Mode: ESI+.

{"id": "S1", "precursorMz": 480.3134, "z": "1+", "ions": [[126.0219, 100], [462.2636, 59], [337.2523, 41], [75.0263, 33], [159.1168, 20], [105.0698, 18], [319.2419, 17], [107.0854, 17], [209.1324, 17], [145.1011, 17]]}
Ion formula probably C27H46NO4S+. The call may need more than this one scan. RT 2.8 min.
Candidates for C27H45NO4S [M+H]+, with the chance of each: CSCCNC(=O)CCC(C)C1CCC2C3C(O)CC4CC(O)CCC4(C)C3CC(=O)C12C (in silico), p=12%; none of these, p=88%
Peak formulas, by exact mass: 75.0263 = C3H7S+; 105.0698 = C8H9+; 107.0854 = C8H11+; 126.0219 = C2H8NO3S+; 145.1011 = C11H13+; 159.1168 = C12H15+; 209.1324 = C16H17+; 319.2419 = C24H31+; 337.2523 = C24H33O+

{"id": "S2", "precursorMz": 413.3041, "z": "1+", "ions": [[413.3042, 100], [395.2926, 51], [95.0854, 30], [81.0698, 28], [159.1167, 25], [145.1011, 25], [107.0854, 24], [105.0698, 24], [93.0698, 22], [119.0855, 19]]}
The ion is C27H41O3+. Class: Steroids and steroid derivatives. RT 2.8 min.
Peak formulas, by exact mass: 81.0698 = C6H9+; 93.0698 = C7H9+; 95.0854 = C7H11+; 105.0698 = C8H9+; 107.0854 = C8H11+; 119.0855 = C9H11+; 145.1011 = C11H13+; 159.1167 = C12H15+; 413.3042 = precursor

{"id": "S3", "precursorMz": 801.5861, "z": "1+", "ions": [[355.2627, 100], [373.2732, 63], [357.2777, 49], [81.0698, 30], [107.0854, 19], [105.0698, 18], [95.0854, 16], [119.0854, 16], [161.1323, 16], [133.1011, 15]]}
Fragments with one fitting formula: 161.1323 C12H17+, 133.1011 C10H13+, 119.0854 C9H11+, 107.0854 C8H11+, 105.0698 C8H9+, 95.0854 C7H11+, 81.0698 C6H9+. RT 2.8 min.

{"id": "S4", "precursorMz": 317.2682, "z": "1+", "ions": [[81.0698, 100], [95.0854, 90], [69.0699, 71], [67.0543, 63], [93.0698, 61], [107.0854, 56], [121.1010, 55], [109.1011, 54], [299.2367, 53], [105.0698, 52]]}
Likely 9,10-Dihydroxystearic acid, CCCCCCCCC(O)C(O)CCCCCCCC(=O)O or a close isomer (C18H36O4, [M+H]+). Class: Fatty Acyls. RT 2.8 min.
Peak formulas, by exact mass: 67.0543 = C5H7+; 69.0699 = C5H9+; 81.0698 = C6H9+; 93.0698 = C7H9+; 95.0854 = C7H11+; 105.0698 = C8H9+; 107.0854 = C8H11+; 109.1011 = C8H13+; 121.1010 = C9H13+

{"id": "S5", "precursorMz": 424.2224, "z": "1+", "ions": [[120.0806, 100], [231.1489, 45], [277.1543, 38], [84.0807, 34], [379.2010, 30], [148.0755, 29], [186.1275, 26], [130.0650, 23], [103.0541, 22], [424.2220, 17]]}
Ion C24H30N3O4+, likely [M+H]+ of C24H29N3O4; structure open. Class: Carboxylic acids and derivatives. RT 2.8 min.
Peak formulas, by exact mass: 84.0807 = C5H10N+; 103.0541 = C8H7+; 120.0806 = C8H10N+; 130.0650 = C9H8N+; 148.0755 = C9H10NO+; 186.1275 = C13H16N+; 231.1489 = C14H19N2O+; 277.1543 = C15H21N2O3+; 379.2010 = C23H27N2O3+ (loss of CH3NO); 424.2220 = precursor

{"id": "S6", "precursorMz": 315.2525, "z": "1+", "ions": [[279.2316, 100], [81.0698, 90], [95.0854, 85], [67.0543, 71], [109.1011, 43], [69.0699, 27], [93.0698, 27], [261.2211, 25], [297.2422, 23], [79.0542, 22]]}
A weak lead: FA 18:1;O2, C18H34O4, [M+H]+. RT 2.9 min.
Peak formulas, by exact mass: 67.0543 = C5H7+; 69.0699 = C5H9+; 79.0542 = C6H7+; 81.0698 = C6H9+; 93.0698 = C7H9+; 95.0854 = C7H11+; 109.1011 = C8H13+; 261.2211 = C18H29O+ (loss of 3 H2O); 279.2316 = C18H31O2+ (loss of 2 H2O); 297.2422 = C18H33O3+ (loss of H2O)

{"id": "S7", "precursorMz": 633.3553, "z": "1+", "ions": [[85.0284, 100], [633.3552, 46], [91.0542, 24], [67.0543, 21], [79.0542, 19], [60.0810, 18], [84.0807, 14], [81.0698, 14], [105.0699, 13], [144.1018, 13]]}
Fragments with one fitting formula: 144.1018 C7H14NO2+, 105.0699 C8H9+, 91.0542 C7H7+, 85.0284 C4H5O2+, 84.0807 C5H10N+, 81.0698 C6H9+, 79.0542 C6H7+, 67.0543 C5H7+, 60.0810 C3H10N+. Tentative formulas, best first: C34H53N2O7S+ (100% of fragment height). RT 2.9 min.

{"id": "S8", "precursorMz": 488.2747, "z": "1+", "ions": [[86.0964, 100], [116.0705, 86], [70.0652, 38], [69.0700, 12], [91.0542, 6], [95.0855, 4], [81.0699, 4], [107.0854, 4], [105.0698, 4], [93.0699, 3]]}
Ion formula probably C26H38N3O6+. RT 2.9 min.
Peak formulas, by exact mass: 69.0700 = C5H9+; 70.0652 = C4H8N+; 86.0964 = C5H12N+; 91.0542 = C7H7+; 95.0855 = C7H11+; 116.0705 = C5H10NO2+

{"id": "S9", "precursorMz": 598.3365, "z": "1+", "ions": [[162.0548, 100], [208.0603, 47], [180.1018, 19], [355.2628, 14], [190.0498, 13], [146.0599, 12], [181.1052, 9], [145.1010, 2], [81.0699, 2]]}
Tentative formulas, best first: C34H48NO8+ (94% of fragment height). If C34H48NO8+: main product ions: 355.2628 C24H35O2+, 208.0603 C10H10NO4+, 190.0498 C10H8NO3+, 180.1018 C10H14NO2+, 162.0548 C9H8NO2+, 146.0599 C9H8NO+. RT 2.9 min.

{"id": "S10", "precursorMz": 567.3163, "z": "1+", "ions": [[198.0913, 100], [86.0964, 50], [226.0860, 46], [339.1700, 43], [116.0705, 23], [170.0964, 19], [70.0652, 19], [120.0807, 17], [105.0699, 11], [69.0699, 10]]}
Ion C31H43N4O6+, likely [M+H]+ of C31H42N4O6; structure open. Class: Carboxylic acids and derivatives. RT 2.9 min.
Peak formulas, by exact mass: 69.0699 = C5H9+; 70.0652 = C4H8N+; 86.0964 = C5H12N+; 105.0699 = C8H9+; 116.0705 = C5H10NO2+; 120.0807 = C8H10N+; 170.0964 = C12H12N+; 198.0913 = C13H12NO+; 226.0860 = C14H12NO2+; 339.1700 = C20H23N2O3+

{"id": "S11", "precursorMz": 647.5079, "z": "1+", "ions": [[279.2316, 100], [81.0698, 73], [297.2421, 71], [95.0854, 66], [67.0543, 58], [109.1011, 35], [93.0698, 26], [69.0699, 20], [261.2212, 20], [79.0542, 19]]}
Tentative formulas, best first: C36H71O9+ (100% of fragment height). Top candidate: [M+H]+ of C36H70O9. If C36H71O9+: fragment formulas: 297.2421 C18H33O3+, 279.2316 C18H31O2+, 261.2212 C18H29O+, 109.1011 C8H13+, 95.0854 C7H11+, 93.0698 C7H9+, 81.0698 C6H9+, 79.0542 C6H7+, 69.0699 C5H9+, 67.0543 C5H7+. RT 2.9 min.

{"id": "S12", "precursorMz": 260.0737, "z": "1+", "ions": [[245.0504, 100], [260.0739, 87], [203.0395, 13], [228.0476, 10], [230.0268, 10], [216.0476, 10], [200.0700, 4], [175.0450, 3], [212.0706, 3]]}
Ion C14H14NO2S+, likely [M+H]+ of C14H13NO2S; structure open. RT 2.9 min.
Peak formulas, by exact mass: 203.0395 = C11H9NOS+•; 216.0476 = C12H10NOS+ (loss of C2H4O); 228.0476 = C13H10NOS+ (loss of CH4O); 230.0268 = C12H8NO2S+ (loss of C2H6); 245.0504 = C13H11NO2S+•; 260.0739 = precursor

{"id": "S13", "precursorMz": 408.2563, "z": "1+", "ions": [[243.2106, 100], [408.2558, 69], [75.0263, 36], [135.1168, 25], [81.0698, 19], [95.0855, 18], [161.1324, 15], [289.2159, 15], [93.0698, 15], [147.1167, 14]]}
Ion formula probably C23H38NO3S+. RT 2.9 min.
Peak formulas, by exact mass: 75.0263 = C3H7S+; 81.0698 = C6H9+; 93.0698 = C7H9+; 95.0855 = C7H11+; 135.1168 = C10H15+; 147.1167 = C11H15+; 161.1324 = C12H17+; 243.2106 = C18H27+; 289.2159 = C19H29O2+; 408.2558 = precursor

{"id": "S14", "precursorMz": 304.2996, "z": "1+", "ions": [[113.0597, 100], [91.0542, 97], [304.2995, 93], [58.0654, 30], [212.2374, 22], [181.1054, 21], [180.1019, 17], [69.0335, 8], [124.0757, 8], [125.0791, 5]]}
The ion is C21H38N+. Class: Benzene and substituted derivatives. RT 3.0 min.
Peak formulas, by exact mass: 58.0654 = C3H8N+; 91.0542 = C7H7+; 212.2374 = C14H30N+ (loss of C7H8); 304.2995 = precursor

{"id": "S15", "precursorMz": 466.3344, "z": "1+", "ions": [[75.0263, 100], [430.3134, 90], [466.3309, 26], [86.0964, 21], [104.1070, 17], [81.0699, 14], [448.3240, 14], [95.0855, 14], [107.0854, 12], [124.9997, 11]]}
Tentatively CSCCNC(=O)CCC(C)C1CCC2C3CCC4CC(O)CCC4(C)C3CC(O)C12C or a related isomer (C27H47NO3S, [M+H]+). RT 3.0 min.
Candidates for C27H47NO3S [M+H]+, with the chance of each: CSCCNC(=O)CCC(C)C1CCC2C3CCC4CC(O)CCC4(C)C3CC(O)C12C, p=41%; CSCCNC(=O)CCC(C)C1CCC2C3C(O)CC4CC(O)CCC4(C)C3CCC12C, p=10%; CSCCNC(=O)CCC(C)C1CCC2C3CC(O)C4CC(O)CCC4(C)C3CCC12C (in silico), p=3%; none of these, p=46%
Peak formulas, by exact mass: 75.0263 = C3H7S+; 81.0699 = C6H9+; 86.0964 = C5H12N+; 95.0855 = C7H11+; 104.1070 = C5H14NO+; 107.0854 = C8H11+; 430.3134 = C27H44NOS+ (loss of 2 H2O); 448.3240 = C27H46NO2S+ (loss of H2O); 466.3309 = precursor

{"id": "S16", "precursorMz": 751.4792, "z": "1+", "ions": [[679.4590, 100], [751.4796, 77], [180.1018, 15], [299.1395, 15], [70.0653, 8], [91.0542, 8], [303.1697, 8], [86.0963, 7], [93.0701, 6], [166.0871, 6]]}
Ion formula probably C36H72NaO14+. Another ion of the same compound would help confirm this. RT 3.0 min.
Peak formulas, by exact mass: 91.0542 = C7H7+; 93.0701 = C7H9+; 679.4590 = C33H68NaO12+ (loss of C3H4O2); 751.4796 = precursor

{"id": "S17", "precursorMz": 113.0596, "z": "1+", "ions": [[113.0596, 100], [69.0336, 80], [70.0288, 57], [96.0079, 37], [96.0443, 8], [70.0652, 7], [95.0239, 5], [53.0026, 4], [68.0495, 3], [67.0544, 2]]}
The ion is C6H9O2+. RT 3.0 min.

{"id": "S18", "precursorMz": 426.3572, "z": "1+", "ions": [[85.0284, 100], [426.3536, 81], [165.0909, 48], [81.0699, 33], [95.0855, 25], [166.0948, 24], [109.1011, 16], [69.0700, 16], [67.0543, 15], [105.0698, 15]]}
Tentative formulas, best first: C25H48NO4+ (86% of fragment height). Top candidate: [M+H]+ of C25H47NO4. If C25H48NO4+: fragments: 165.0909 C10H13O2+, 109.1011 C8H13+, 105.0698 C8H9+, 95.0855 C7H11+, 85.0284 C4H5O2+, 81.0699 C6H9+, 69.0700 C5H9+, 67.0543 C5H7+. RT 3.0 min.

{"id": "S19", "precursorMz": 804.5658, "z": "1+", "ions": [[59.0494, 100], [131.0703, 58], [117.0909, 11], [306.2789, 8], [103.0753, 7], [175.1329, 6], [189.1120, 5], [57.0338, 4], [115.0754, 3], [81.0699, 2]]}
Ion formula probably C39H82NO15+. RT 3.0 min.
Candidates for C39H78O15 [M+NH4]+, with the chance of each: CC(O)COC(C)COC(C)COC(C)COC(C)COC(C)COC(C)COC(C)COC(C)COC(C)COC(C)COC(C)COC(C)C(=O)O (in silico), p=11%; CC(O)COC(C)COC(C)COC(C)COC(C)COC(C)COC(C)COC(C)COC(C)COC(C)COC(C)COC(C)COCCC(=O)O, p=6%; none of these, p=83%
Peak formulas, by exact mass: 57.0338 = C3H5O+; 59.0494 = C3H7O+; 103.0753 = C5H11O2+; 117.0909 = C6H13O2+; 131.0703 = C6H11O3+; 175.1329 = C9H19O3+; 189.1120 = C9H17O4+; 306.2789 = C20H36NO+

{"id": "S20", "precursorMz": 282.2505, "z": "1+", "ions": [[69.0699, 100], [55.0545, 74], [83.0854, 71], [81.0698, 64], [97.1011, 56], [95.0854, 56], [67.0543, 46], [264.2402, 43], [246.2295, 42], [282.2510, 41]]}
Ion formula probably C18H33O2+. What was isolated is the M+1 isotope of that ion. RT 3.0 min.

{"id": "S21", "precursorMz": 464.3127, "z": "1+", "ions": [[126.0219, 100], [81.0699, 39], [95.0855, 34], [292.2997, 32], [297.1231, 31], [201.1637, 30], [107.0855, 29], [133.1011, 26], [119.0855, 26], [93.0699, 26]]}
Ion formula probably C25H47KNO4+. Another ion of the same compound would help confirm this. RT 3.0 min.
Peak formulas, by exact mass: 81.0699 = C6H9+; 93.0699 = C7H9+; 95.0855 = C7H11+; 107.0855 = C8H11+; 119.0855 = C9H11+; 133.1011 = C10H13+; 201.1637 = C15H21+; 292.2997 = C20H38N+

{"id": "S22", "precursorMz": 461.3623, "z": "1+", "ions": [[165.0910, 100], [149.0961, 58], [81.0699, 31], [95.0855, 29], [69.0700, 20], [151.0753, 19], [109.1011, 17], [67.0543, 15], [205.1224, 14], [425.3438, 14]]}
Tentatively 13'-carboxy-alpha-tocopherol, Cc1c(C)c2c(c(C)c1O)CCC(C)(CCCC(C)CCCC(C)CCCC(C)C(=O)O)O2 or a related isomer (C29H48O4, [M+H]+). Class: Prenol lipids. RT 3.1 min.
Candidates for C29H48O4 [M+H]+, with the chance of each: 13'-carboxy-alpha-tocopherol, Cc1c(C)c2c(c(C)c1O)CCC(C)(CCCC(C)CCCC(C)CCCC(C)C(=O)O)O2, p=51%; none of these, p=49%
Peak formulas, by exact mass: 67.0543 = C5H7+; 69.0700 = C5H9+; 81.0699 = C6H9+; 95.0855 = C7H11+; 109.1011 = C8H13+; 149.0961 = C10H13O+; 151.0753 = C9H11O2+; 165.0910 = C10H13O2+; 205.1224 = C13H17O2+

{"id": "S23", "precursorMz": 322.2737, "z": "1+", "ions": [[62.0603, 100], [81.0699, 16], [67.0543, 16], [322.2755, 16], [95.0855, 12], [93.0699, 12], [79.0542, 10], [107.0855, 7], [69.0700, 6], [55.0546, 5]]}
A weak lead: NAE 18:3, C20H35NO2, [M+H]+. RT 3.1 min.
Peak formulas, by exact mass: 55.0546 = C4H7+; 62.0603 = C2H8NO+; 67.0543 = C5H7+; 69.0700 = C5H9+; 79.0542 = C6H7+; 81.0699 = C6H9+; 93.0699 = C7H9+; 95.0855 = C7H11+; 107.0855 = C8H11+; 322.2755 = precursor

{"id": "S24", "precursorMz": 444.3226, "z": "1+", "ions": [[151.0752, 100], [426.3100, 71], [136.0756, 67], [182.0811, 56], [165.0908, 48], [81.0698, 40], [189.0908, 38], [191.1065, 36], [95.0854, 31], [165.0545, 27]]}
Tentative formulas, best first: C26H42N3O3+ (96% of fragment height). Top candidate: [M+H]+ of C26H41N3O3. If C26H42N3O3+: fragments: 426.3100 C26H40N3O2+, 191.1065 C12H15O2+, 189.0908 C12H13O2+, 182.0811 C9H12NO3+, 165.0908 C10H13O2+, 165.0545 C9H9O3+, 151.0752 C9H11O2+, 136.0756 C8H10NO+, 95.0854 C7H11+, 81.0698 C6H9+. RT 3.1 min.

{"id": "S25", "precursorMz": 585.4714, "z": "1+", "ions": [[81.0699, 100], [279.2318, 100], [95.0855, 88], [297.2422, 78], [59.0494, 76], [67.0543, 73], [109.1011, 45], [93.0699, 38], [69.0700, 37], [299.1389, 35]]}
Ion formula probably C34H65O7+. RT 3.1 min.
Peak formulas, by exact mass: 59.0494 = C3H7O+; 67.0543 = C5H7+; 69.0700 = C5H9+; 81.0699 = C6H9+; 93.0699 = C7H9+; 95.0855 = C7H11+; 109.1011 = C8H13+; 279.2318 = C18H31O2+; 297.2422 = C18H33O3+

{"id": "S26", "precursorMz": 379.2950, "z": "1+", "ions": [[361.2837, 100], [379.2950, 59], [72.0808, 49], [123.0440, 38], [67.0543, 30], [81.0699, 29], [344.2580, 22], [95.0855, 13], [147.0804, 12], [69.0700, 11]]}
Ion C22H39N2O3+, likely [M+H]+ of C22H38N2O3; structure open. RT 3.2 min.
Peak formulas, by exact mass: 67.0543 = C5H7+; 69.0700 = C5H9+; 72.0808 = C4H10N+; 81.0699 = C6H9+; 95.0855 = C7H11+; 123.0440 = C7H7O2+; 147.0804 = C10H11O+; 344.2580 = C22H34NO2+ (loss of H2O + NH3); 361.2837 = C22H37N2O2+ (loss of H2O); 379.2950 = precursor

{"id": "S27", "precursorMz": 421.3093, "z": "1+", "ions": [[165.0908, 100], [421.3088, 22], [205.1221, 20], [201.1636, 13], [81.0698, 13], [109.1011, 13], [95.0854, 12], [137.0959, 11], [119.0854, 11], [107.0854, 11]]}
Ion formula probably C29H41O2+. RT 3.2 min.
Candidates, with the chance of each: CC(C)=CCCC(C)=CC=CC(C)=CC=CC1(C)CCc2c(C)c(O)c(C)c(C)c2O1 as [M+H]+, p=19%; COc1cc(C)c(OC)c(CC=C(C)CC(O)C=C(C)CCC=C(C)C(O)CC=C(C)C)c1 as [M+H-2H2O]+ (in silico), p=5%; CC(=CCCC(C)=CCCC1(C)CCc2c(C)c(O)c(C)c(C)c2O1)CCC=C(CO)CO as [M+H-2H2O]+, p=3%; none of these, p=73%
Peak formulas, by exact mass: 81.0698 = C6H9+; 95.0854 = C7H11+; 107.0854 = C8H11+; 109.1011 = C8H13+; 119.0854 = C9H11+; 137.0959 = C9H13O+; 165.0908 = C10H13O2+; 201.1636 = C15H21+; 205.1221 = C13H17O2+; 421.3088 = precursor

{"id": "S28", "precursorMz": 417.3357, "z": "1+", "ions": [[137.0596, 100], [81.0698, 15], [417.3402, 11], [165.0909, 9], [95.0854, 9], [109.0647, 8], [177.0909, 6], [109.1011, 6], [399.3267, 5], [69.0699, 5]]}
The ion is C27H45O3+. This scan alone may not settle the call. RT 3.2 min.
Candidates for C27H44O3 [M+H]+, with the chance of each: Calcitriol, C=C1C(=CC=C2CCCC3(C)C2CCC3C(C)CCCC(C)(C)O)CC(O)CC1O, p=16%; Secalciferol, C=C1CCC(O)CC1=CC=C1CCCC2(C)C1CCC2C(C)CCC(O)C(C)(C)O, p=7%; CC(C)CCCC(C)C1CCC2C3CCC4=CC(=O)C(O)(O)CC4(C)C3CCC12C, p=5%; CC(C)CCCC(C)C1CCC2C3CCC4=CC(=O)CC(O)(O)C4(C)C3CCC12C, p=4%; none of these, p=68%
Peak formulas, by exact mass: 69.0699 = C5H9+; 81.0698 = C6H9+; 95.0854 = C7H11+; 109.0647 = C7H9O+; 109.1011 = C8H13+; 137.0596 = C8H9O2+; 165.0909 = C10H13O2+; 177.0909 = C11H13O2+; 399.3267 = C27H43O2+ (loss of H2O); 417.3402 = precursor

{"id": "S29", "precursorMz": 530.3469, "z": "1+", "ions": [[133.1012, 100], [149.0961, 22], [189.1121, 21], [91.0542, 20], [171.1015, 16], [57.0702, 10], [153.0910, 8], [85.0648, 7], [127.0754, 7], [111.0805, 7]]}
Ion C31H48NO6+, likely [M+NH4]+ of C31H44O6; structure open. Class: Benzene and substituted derivatives. RT 3.2 min.
Peak formulas, by exact mass: 57.0702 = C4H9+; 85.0648 = C5H9O+; 91.0542 = C7H7+; 111.0805 = C7H11O+; 127.0754 = C7H11O2+; 133.1012 = C10H13+; 149.0961 = C10H13O+; 153.0910 = C9H13O2+; 171.1015 = C9H15O3+; 189.1121 = C9H17O4+

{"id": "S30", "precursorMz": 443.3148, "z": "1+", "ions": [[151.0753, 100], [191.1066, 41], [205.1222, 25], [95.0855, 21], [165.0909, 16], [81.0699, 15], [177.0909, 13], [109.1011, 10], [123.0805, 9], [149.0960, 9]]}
Tentatively COc1cc(C)c2c(c1)CCC(C)(CCC=C(C)CCC=C(C)CCCC(C)C(=O)O)O2 or a related isomer (C28H42O4, [M+H]+). Class: Prenol lipids. RT 3.2 min.
Candidates for C28H42O4 [M+H]+, with the chance of each: CC(=CCCC1(C)CCc2c(C)c(O)cc(C)c2O1)CCC=C(C)CCCC(C)C(=O)O, p=14%; CC(=CCCC1(C)CCc2cc(O)c(C)c(C)c2O1)CCC=C(C)CCCC(C)C(=O)O (in silico), p=10%; COC(=O)C(C)CCCC(C)=CCCC(C)=CCCC1(C)CCc2cc(O)cc(C)c2O1, p=8%; COc1cc(C)c2c(c1)CCC(C)(CCC=C(C)CCC=C(C)CCCC(C)C(=O)O)O2, p=7%; none of these, p=61%
Peak formulas, by exact mass: 81.0699 = C6H9+; 95.0855 = C7H11+; 109.1011 = C8H13+; 123.0805 = C8H11O+; 149.0960 = C10H13O+; 151.0753 = C9H11O2+; 165.0909 = C10H13O2+; 177.0909 = C11H13O2+; 191.1066 = C12H15O2+; 205.1222 = C13H17O2+

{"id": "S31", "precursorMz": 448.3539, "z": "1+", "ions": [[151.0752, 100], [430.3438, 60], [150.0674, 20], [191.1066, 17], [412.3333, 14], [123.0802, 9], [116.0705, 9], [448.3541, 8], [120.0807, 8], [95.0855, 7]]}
Neutral losses: H2O to 430.3438, 2 H2O to 412.3333. Tentative formulas, best first: C26H46N3O3+ (100% of fragment height). Top candidate: [M+H]+ of C26H45N3O3. If C26H46N3O3+: peaks explained: 430.3438 C26H44N3O2+, 412.3333 C26H42N3O+, 191.1066 C12H15O2+, 151.0752 C9H11O2+, 123.0802 C8H11O+, 120.0807 C8H10N+, 116.0705 C5H10NO2+, 95.0855 C7H11+. RT 3.2 min.

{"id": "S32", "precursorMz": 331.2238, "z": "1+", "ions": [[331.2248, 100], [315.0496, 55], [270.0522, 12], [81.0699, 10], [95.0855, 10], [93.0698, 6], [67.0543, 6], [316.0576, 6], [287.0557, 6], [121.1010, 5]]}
Ion formula probably C19H32NaO3+. RT 3.2 min.

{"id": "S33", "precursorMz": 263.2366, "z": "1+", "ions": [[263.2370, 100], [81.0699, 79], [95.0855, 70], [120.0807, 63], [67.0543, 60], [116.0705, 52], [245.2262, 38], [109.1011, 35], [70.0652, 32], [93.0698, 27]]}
Neutral losses: H2O to 245.2262. Fragments with one fitting formula: 109.1011 C8H13+, 95.0855 C7H11+, 93.0698 C7H9+, 81.0699 C6H9+, 67.0543 C5H7+. RT 3.2 min.

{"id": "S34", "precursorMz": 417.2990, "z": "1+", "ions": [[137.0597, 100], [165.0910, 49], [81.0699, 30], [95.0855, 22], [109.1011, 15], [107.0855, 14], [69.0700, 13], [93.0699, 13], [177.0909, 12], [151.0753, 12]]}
Ion formula probably C26H41O4+. RT 3.2 min.
Peak formulas, by exact mass: 69.0700 = C5H9+; 81.0699 = C6H9+; 93.0699 = C7H9+; 95.0855 = C7H11+; 107.0855 = C8H11+; 109.1011 = C8H13+; 137.0597 = C8H9O2+; 151.0753 = C9H11O2+; 165.0910 = C10H13O2+; 177.0909 = C11H13O2+

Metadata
Source: Mus musculus
Mass spectrometer: Q Exactive
Sample: time: 89 days post infection; method: reverse phase C8, positive ESI, Q Exactive Plus, ddMS2; treatment: Trypanosoma cruzi infection; material: colon contents
Project: Mice GIMap Large-Intestine Positive
Accession: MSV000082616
